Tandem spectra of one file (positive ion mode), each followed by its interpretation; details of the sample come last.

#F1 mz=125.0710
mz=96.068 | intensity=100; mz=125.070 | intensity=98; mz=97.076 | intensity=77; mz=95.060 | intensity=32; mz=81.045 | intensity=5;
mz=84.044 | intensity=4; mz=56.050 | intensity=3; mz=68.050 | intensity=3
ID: Fragments with one fitting formula: 97.076 C5H9N2+, 95.060 C5H7N2+. tR 11.6 min.

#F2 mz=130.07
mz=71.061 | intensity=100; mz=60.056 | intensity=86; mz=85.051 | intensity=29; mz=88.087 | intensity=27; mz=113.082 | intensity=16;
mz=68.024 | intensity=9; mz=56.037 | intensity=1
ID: Unassigned. tR 11.8 min.

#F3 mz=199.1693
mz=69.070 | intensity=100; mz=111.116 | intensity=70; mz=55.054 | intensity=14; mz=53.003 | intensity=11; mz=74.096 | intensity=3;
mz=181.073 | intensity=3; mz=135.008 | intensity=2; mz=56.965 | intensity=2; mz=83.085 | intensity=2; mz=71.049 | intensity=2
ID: Fragments with one fitting formula: 111.116 C8H15+, 69.070 C5H9+, 55.054 C4H7+. tR 11.5 min.

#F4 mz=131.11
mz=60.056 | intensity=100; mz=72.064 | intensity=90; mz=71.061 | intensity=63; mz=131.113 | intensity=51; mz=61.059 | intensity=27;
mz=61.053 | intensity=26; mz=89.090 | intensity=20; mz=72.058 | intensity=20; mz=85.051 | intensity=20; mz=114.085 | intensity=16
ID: Unknown. tR 11.4 min.

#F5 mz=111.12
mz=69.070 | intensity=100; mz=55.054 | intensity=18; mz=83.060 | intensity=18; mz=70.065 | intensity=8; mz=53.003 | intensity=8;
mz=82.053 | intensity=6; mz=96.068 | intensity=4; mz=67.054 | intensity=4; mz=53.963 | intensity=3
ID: Unknown. tR 11.8 min.

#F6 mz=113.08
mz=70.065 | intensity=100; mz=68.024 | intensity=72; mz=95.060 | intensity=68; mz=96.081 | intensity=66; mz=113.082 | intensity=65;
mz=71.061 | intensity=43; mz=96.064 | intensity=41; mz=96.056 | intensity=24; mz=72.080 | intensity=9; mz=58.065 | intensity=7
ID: Fragments with one fitting formula: 68.024 C2H2N3+. tR 11.5 min.

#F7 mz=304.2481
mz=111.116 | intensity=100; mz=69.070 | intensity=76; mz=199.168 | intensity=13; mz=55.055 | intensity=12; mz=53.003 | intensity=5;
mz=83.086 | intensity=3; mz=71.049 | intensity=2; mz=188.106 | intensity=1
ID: Fragments with one fitting formula: 69.070 C5H9+, 55.055 C4H7+. tR 11.7 min.

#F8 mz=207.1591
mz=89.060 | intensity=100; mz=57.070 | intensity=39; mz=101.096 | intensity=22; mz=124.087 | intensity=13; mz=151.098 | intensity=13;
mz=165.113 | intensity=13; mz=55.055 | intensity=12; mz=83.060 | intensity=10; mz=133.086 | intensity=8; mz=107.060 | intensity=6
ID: Fragments with one fitting formula: 165.113 C8H13N4+, 151.098 C7H11N4+, 133.086 C6H13O3+, 124.087 C6H10N3+, 107.060 C6H7N2+, 101.096 C6H13O+, 89.060 C4H9O2+, 83.060 C4H7N2+, 57.070 C4H9+. Often a marker: 89.060 (polyethylene glycol unit); isomers are possible. tR 11.5 min.

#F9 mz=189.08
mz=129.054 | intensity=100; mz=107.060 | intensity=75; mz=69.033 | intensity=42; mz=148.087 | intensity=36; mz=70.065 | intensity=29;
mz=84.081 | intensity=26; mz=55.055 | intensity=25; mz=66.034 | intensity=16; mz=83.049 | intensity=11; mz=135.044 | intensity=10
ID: Fragments with one fitting formula: 84.081 C5H10N+, 83.049 C5H7O+, 70.065 C4H8N+, 69.033 C4H5O+, 66.034 C4H4N+, 55.055 C4H7+. Often a marker: 84.081 (lysine or pipecolate immonium), 70.065 (proline immonium); isomers are possible. tR 11.4 min.

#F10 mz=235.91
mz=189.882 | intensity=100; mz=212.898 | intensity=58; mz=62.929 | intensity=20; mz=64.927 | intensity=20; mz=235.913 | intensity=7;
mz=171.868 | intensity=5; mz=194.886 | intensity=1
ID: Reads as inorganic or metal-containing ion. Estimated probability 0.80. tR 11.5 min.

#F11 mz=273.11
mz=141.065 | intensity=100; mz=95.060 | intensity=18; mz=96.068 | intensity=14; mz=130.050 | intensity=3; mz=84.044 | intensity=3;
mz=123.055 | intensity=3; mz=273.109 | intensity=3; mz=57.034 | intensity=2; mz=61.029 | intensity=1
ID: Fragments with one fitting formula: 141.065 C6H9N2O2+, 95.060 C5H7N2+. tR 11.5 min.

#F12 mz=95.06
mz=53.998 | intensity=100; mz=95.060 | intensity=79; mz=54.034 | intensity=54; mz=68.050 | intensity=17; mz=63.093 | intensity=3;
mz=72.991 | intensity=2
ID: Fragments with one fitting formula: 68.050 C4H6N+, 54.034 C3H4N+. tR 11.7 min.

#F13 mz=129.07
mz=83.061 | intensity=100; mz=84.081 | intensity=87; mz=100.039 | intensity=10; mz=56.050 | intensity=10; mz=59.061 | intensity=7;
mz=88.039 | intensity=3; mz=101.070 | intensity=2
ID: Not annotated. tR 11.4 min.

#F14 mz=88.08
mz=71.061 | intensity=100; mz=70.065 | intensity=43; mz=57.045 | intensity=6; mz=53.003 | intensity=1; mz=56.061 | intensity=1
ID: No confident match or formula. tR 11.8 min.

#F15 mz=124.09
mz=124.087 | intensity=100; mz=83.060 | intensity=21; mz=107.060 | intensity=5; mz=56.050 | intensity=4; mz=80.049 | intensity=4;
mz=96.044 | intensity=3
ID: Unknown. tR 11.7 min.

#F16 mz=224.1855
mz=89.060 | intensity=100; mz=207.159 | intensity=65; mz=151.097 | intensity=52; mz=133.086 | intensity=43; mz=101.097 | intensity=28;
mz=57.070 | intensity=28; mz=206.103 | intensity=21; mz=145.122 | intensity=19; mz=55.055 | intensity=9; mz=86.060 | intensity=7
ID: No confident match or formula. tR 11.5 min.

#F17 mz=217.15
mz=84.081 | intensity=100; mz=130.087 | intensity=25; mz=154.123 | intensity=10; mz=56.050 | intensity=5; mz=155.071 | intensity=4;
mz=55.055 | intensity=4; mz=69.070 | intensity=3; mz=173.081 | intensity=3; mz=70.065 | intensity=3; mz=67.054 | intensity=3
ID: Fragments with one fitting formula: 84.081 C5H10N+, 56.050 C3H6N+. Often a marker: 84.081 (lysine or pipecolate immonium); isomers are possible. tR 11.4 min.

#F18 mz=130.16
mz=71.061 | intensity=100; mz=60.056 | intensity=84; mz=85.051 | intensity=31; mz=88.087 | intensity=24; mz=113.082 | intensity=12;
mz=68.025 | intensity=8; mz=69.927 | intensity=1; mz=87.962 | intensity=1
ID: No confident match or formula. tR 11.7 min.

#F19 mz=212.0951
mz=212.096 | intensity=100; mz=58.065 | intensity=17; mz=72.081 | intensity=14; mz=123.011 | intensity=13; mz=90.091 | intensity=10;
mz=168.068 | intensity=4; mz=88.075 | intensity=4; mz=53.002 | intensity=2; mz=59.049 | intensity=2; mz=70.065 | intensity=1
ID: Fragments with one fitting formula: 90.091 C4H12NO+, 88.075 C4H10NO+, 72.081 C4H10N+, 70.065 C4H8N+, 59.049 C3H7O+, 58.065 C3H8N+. tR 11.4 min.

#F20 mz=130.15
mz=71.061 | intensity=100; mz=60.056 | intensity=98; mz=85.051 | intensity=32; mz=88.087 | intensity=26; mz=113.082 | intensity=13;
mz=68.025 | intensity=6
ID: No annotation. tR 11.4 min.

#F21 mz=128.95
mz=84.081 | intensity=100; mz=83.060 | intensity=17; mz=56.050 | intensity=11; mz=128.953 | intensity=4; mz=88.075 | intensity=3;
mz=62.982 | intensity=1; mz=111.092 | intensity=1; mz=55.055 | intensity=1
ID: Unknown. tR 11.7 min.

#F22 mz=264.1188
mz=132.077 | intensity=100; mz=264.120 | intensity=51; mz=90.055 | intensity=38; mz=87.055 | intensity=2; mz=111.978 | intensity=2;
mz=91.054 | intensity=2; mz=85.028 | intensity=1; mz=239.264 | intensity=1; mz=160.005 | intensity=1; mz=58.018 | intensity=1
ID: Fragments with one fitting formula: 90.055 C3H8NO2+. tR 11.7 min.

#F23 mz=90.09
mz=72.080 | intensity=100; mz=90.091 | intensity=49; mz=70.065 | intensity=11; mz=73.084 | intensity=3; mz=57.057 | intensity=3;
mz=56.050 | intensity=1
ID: Fragments with one fitting formula: 72.080 C4H10N+. tR 11.8 min.

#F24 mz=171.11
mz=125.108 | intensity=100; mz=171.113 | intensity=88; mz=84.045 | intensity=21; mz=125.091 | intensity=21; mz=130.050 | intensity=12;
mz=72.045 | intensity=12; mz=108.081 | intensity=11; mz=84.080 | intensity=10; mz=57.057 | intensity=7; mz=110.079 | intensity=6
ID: Unknown. tR 11.8 min.

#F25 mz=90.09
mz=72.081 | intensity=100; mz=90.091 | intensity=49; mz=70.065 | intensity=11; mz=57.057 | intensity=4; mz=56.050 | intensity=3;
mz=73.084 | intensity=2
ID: Fragments with one fitting formula: 72.081 C4H10N+. tR 11.5 min.

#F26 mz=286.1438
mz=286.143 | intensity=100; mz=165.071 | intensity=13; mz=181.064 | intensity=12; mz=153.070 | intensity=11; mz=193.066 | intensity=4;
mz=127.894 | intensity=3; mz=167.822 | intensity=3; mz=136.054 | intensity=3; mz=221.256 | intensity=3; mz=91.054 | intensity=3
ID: Fragments with one fitting formula: 153.070 C12H9+, 91.054 C7H7+. Often a marker: 91.054 (benzyl or tropylium); isomers are possible. tR 11.5 min.

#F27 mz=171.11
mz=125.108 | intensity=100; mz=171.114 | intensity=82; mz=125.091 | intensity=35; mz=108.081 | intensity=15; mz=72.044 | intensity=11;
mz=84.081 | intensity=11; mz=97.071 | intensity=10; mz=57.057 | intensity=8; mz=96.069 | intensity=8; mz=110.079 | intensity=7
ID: No confident match or formula. tR 11.6 min.

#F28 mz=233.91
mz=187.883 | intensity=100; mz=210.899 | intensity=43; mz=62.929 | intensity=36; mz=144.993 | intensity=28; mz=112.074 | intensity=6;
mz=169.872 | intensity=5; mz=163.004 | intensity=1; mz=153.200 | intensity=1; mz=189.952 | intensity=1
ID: Reads as inorganic or metal-containing ion. Estimated probability 0.80. tR 11.7 min.

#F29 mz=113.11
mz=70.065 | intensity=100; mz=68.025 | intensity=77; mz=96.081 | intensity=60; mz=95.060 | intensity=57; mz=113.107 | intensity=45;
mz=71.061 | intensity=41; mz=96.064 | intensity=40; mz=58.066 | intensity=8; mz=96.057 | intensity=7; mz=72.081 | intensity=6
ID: Unassigned. tR 11.5 min.

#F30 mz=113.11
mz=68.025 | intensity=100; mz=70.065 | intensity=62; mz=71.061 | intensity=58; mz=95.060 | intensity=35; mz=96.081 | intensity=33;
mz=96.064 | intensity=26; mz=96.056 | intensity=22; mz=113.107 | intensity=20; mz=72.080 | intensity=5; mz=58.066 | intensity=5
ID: Not annotated. tR 11.8 min.

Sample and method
Species: Homo sapiens
MS platform: Q Exactive
Material: urine
Extract: chloroform/methanol/water (1:3:1)
Clinical group: resistant hypertension patients
Smoking: NonSmoker
Method: pHILIC, Q Exactive, positive mode MS/MS
Dataset: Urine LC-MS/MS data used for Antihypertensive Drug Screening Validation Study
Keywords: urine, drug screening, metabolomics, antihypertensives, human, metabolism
